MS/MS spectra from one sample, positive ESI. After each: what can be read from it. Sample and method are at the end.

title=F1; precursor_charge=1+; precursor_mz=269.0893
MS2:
269.089/50 = C13H14N2NaO3+ (precursor)
223.156/7
209.117/2
196.037/100 = C10H7NNaO2+ (loss of C3H7NO)
178.026/15
156.076/7
138.066/2
110.071/48
109.065/2
77.880/1
Annotation: Tentative composition C13H14N2NaO3+. Confidence 0.53. It comes off at 1.4 min.
Chance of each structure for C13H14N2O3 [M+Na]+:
  N-(2,3-dihydroxypropyl)quinoline-8-carboxamide, O=C(NCC(O)CO)c1cccc2cccnc12 (13%)
  other (87%)

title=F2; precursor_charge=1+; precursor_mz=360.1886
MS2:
325.113/3
163.075/4 = C10H11O2+
163.060/20 = C6H11O5+
145.050/70 = C6H9O4+
127.039/39 = C6H7O3+
109.029/8 = C6H5O2+
99.044/5 = C5H7O2+
97.028/21 = C5H5O2+
91.039/7 = C3H7O3+
85.029/100 = C4H5O2+
Annotation: Ion C13H30NO10+, likely [M+NH4]+ of C13H26O10; structure open. This scan alone may not settle the call. Confidence 0.71. It comes off at 1.1 min.

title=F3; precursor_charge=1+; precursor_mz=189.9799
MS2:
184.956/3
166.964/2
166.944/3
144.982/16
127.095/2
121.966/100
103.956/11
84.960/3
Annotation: Reads as inorganic or metal-containing ion. Confidence 0.80. It comes off at 1.4 min.

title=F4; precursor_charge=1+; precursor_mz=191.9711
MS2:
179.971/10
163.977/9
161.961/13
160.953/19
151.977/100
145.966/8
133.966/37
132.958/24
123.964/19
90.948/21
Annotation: Reads as inorganic or metal-containing ion. Confidence 0.80. It comes off at 1.2 min.

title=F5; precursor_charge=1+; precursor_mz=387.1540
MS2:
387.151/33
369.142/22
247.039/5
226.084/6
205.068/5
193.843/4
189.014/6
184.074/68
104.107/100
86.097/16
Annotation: Precursor loses C8H13NO5 to 184.074. Small ions: 104.107 C5H14NO+, 86.097 C5H12N+. It comes off at 1.1 min.

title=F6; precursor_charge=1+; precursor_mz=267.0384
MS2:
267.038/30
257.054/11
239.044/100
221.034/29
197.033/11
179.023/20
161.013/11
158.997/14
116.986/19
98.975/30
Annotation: Reads as metal adduct ion. Confidence 0.75. It comes off at 1.1 min.

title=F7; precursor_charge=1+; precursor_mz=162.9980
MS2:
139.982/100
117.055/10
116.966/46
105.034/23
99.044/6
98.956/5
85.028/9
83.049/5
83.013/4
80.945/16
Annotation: Reads as inorganic or metal-containing ion. Confidence 0.80. It comes off at 1.1 min.

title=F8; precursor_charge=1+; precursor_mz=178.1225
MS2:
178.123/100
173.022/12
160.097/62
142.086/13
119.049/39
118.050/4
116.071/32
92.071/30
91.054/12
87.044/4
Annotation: Tentative composition C11H16NO+. It comes off at 1.5 min.

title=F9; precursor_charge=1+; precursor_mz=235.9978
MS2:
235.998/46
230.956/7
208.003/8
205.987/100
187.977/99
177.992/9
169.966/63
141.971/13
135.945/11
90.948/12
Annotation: Reads as inorganic or metal-containing ion. Confidence 0.80. It comes off at 1.3 min.

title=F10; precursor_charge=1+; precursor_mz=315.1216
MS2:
240.134/6
199.980/6
181.970/9
163.123/12
149.060/100 = C9H9O2+ (piece *CCOC(=O)c1ccccc1)
144.103/3
115.087/7
105.033/21 = C7H5O+ benzoyl
86.097/4
84.081/4
Annotation: Likely Diethylene glycol dibenzoate, O=C(OCCOCCOC(=O)c1ccccc1)c1ccccc1 (C18H18O5, [M+H]+). Confidence 0.83. It comes off at 1.4 min.
Chance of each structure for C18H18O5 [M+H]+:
  Diethylene glycol dibenzoate, O=C(OCCOCCOC(=O)c1ccccc1)c1ccccc1 (83%)
  other (17%)

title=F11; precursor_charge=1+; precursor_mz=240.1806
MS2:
222.113/2
217.034/1
216.978/18
204.102/1
195.123/100 = C8H19O5+ (loss of C2H7N)
177.112/6 = C8H17O4+ (loss of C2H9NO)
151.096/5 = C6H15O4+ (piece *OCCOCCOCCO)
133.086/32
107.070/6 = C4H11O3+ (piece *OCCOCCO)
89.060/50 = C4H9O2+
Annotation: Likely 3,6,9,12-Tetraoxatetradecan-1-ol, CCOCCOCCOCCOCCO (C10H22O5, [M+NH4]+). Confidence 0.72. It comes off at 1.5 min.
Chance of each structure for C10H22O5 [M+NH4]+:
  3,6,9,12-Tetraoxatetradecan-1-ol, CCOCCOCCOCCOCCO (72%)
  other (28%)

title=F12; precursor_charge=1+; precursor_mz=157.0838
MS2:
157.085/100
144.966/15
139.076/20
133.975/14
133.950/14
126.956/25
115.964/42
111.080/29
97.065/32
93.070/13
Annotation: No confident match or formula. It comes off at 1.5 min.

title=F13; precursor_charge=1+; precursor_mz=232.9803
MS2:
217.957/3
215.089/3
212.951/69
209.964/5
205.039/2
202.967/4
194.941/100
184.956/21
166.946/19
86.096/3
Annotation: Reads as inorganic or metal-containing ion. Confidence 0.80. It comes off at 1.5 min.

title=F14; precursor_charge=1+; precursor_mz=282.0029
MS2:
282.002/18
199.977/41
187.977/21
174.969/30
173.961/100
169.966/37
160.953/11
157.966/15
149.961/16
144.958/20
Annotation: Reads as inorganic or metal-containing ion. Confidence 0.80. It comes off at 1.1 min.

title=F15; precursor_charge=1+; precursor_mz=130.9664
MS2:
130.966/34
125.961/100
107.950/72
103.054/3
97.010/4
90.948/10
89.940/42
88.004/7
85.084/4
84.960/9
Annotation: Reads as inorganic or metal-containing ion. Confidence 0.80. It comes off at 1.2 min.

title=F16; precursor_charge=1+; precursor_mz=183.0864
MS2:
147.065/24 = C6H11O4+ (loss of 2 H2O)
129.055/83 = C6H9O3+ (loss of 3 H2O)
113.964/42
111.044/86 = C6H7O2+ (loss of H8O4)
103.039/21 = C4H7O3+ (loss of C2H8O3)
99.044/45 = C5H7O2+ (loss of CH8O4)
87.044/29 = C4H7O2+ (loss of C2H8O4)
85.029/72 = C4H5O2+ (loss of C2H10O4)
83.049/100 = C5H7O+
81.034/23 = C5H5O+
Annotation: [M+H]+ of C6H14O6; probably Mannitol, OCC(O)C(O)C(O)C(O)CO or a near isomer. Confidence 0.72. It comes off at 1.1 min.
Chance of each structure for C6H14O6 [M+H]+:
  Mannitol, OCC(O)C(O)C(O)C(O)CO (72%)
  other (28%)

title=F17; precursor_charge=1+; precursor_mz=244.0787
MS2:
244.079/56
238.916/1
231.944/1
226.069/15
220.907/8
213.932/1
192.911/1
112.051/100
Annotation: Ion formula C8H15NNaO6+; adduct and structure open. This scan alone may not settle the call. It comes off at 1.2 min.

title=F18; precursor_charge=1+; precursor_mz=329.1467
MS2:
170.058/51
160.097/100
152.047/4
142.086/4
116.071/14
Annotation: Small ions: 160.097 C7H14NO3+, 116.071 C5H10NO2+. It comes off at 1.3 min.

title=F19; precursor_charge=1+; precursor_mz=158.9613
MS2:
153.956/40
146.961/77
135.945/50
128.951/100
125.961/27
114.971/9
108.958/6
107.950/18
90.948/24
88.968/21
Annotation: Reads as inorganic or metal-containing ion. Confidence 0.80. It comes off at 1.3 min.

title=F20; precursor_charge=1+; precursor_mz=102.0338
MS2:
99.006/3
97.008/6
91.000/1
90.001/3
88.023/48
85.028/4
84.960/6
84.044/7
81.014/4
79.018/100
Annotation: Unknown. It comes off at 1.4 min.

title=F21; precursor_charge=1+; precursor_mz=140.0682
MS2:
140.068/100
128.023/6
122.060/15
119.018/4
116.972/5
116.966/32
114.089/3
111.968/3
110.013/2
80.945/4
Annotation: Reads as inorganic or metal-containing ion. Confidence 0.80. It comes off at 1.4 min.

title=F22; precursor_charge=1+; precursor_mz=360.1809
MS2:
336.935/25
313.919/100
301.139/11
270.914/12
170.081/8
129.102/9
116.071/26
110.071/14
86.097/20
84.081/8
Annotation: Ion formula C20H26NO5+; adduct and structure open. This scan alone may not settle the call. Much of the strong signal is not assigned to this ion. It comes off at 1.4 min.

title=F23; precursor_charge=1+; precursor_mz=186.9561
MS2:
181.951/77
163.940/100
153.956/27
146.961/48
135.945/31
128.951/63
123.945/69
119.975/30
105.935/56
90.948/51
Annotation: Reads as inorganic or metal-containing ion. Confidence 0.80. It comes off at 1.3 min.

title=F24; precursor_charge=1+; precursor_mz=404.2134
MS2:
404.214/31 = C16H30N5O7+ (precursor)
387.188/39 = C16H27N4O7+ (loss of NH3)
369.175/12 = C16H25N4O6+ (loss of H2O + NH3)
226.119/37 = C10H16N3O3+
199.107/27 = C9H15N2O3+
181.097/100 = C9H13N2O2+
153.102/12 = C8H13N2O+
144.065/29 = C6H10NO3+
116.071/57 = C5H10NO2+
115.086/51 = C5H11N2O+
Annotation: Ion C16H30N5O7+, likely [M+H]+ of C16H29N5O7; structure open. Confidence 0.86. It comes off at 1.3 min.

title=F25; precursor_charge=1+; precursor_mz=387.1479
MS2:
369.143/2
226.084/2
205.068/100 = C6H14NaO6+
184.073/11 = C9H12O4+•
104.107/12
86.096/2
Annotation: Tentatively Mannitol, OCC(O)C(O)C(O)C(O)CO or a related isomer (C6H14O6, [2M+Na]+). This ion alone may not settle the call. Confidence 0.67. It comes off at 1.1 min.

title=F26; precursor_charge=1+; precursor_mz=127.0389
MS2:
127.039/100 = C6H7O3+ (precursor)
110.060/34
109.076/6
109.028/66 = C6H5O2+ (loss of H2O)
99.044/8 = C5H7O2+ (loss of CO)
85.963/6
84.960/16
83.049/5 = C5H7O+ (loss of CO2)
81.070/6
81.034/32 = C5H5O+ (loss of CH2O2)
Annotation: Ion formula C6H7O3+; adduct and structure open. This scan alone may not settle the call. Confidence 0.98. It comes off at 1.4 min.

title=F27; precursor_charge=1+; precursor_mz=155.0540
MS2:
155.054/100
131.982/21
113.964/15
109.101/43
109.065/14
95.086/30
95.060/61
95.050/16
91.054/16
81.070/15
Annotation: Tentative composition C3H8N4NaO2+. The call may need more than this one scan. Much of the strong signal is not assigned to this ion. It comes off at 1.4 min.

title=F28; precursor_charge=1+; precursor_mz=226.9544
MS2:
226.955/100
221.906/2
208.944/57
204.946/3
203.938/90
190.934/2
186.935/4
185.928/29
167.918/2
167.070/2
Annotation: Reads as inorganic or metal-containing ion. Confidence 0.80. It comes off at 1.1 min.

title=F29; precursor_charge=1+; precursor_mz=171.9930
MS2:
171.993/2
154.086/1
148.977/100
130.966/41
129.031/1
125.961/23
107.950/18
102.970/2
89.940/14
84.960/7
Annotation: Reads as inorganic or metal-containing ion. Confidence 0.80. It comes off at 1.2 min.

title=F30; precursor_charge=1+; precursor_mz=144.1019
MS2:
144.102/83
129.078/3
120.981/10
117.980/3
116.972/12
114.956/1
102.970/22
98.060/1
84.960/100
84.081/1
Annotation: Tentative composition C7H14NO2+. This scan alone may not settle the call. Much of the strong signal is not assigned to this ion. It comes off at 1.3 min.

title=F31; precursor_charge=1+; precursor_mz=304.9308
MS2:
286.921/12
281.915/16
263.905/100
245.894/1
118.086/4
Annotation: Reads as inorganic or metal-containing ion. Confidence 0.80. It comes off at 1.1 min.

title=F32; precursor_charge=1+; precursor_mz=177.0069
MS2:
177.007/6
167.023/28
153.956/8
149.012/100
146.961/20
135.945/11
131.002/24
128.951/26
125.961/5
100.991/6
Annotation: Reads as metal adduct ion. Confidence 0.88. It comes off at 1.2 min.

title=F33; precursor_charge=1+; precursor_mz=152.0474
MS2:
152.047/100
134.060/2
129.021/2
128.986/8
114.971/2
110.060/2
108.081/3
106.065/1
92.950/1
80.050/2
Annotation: Tentative composition C6H11KNO+. This ion alone may not settle the call. It comes off at 1.4 min.

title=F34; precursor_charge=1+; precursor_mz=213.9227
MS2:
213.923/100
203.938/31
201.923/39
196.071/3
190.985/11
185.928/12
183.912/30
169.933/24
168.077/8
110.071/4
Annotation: Reads as inorganic or metal-containing ion. Confidence 0.80. It comes off at 1.1 min.
